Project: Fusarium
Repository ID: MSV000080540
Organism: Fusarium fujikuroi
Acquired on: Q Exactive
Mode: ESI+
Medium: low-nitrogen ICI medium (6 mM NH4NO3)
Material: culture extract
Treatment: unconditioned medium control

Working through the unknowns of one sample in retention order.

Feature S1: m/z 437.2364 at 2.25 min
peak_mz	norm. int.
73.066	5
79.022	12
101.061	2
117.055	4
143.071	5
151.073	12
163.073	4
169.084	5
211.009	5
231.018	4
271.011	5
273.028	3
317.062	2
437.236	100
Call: By mass alone: 143.071 C7H11O3+, 117.055 C5H9O3+, 101.061 C5H9O2+.

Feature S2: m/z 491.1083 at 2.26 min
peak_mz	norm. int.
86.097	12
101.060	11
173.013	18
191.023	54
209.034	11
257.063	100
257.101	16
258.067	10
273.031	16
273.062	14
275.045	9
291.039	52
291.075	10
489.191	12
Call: Formula candidates: C17H23N4O11S+ (96% of fragment height). By mass alone: 101.060 C5H9O2+, 86.097 C5H12N+.

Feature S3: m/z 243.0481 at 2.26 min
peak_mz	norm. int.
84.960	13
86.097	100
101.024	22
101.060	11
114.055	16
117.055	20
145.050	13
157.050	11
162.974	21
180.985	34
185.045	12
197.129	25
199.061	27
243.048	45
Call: By mass alone: 117.055 C5H9O3+, 101.060 C5H9O2+, 101.024 C4H5O3+.

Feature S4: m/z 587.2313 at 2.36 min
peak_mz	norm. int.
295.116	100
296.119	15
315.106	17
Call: Formula candidates: C25H40NaO14+ (100% of fragment height). Top candidate: [M+Na]+ of C25H40O14.

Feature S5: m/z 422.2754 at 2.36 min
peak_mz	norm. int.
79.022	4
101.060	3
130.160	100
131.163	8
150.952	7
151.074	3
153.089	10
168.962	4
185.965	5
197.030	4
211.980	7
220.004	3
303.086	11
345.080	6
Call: Formula candidates: C20H40NO8+ (41% of fragment height). By mass alone: 130.160 C8H20N+.

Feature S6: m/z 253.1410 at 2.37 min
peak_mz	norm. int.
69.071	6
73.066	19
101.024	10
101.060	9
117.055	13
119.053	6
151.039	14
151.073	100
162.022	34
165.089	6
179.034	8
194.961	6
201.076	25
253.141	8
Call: By mass alone: 117.055 C5H9O3+, 101.024 C4H5O3+, 73.066 C4H9O+.

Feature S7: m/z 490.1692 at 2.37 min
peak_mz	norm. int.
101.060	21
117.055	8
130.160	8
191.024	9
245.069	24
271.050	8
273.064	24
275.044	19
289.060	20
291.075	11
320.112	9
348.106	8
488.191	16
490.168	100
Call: By mass alone: 130.160 C8H20N+, 117.055 C5H9O3+, 101.060 C5H9O2+.

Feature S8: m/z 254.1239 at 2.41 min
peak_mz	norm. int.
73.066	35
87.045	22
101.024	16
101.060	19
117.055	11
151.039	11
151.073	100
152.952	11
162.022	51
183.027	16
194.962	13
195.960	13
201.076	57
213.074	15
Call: By mass alone: 101.060 C5H9O2+, 87.045 C4H7O2+, 73.066 C4H9O+.
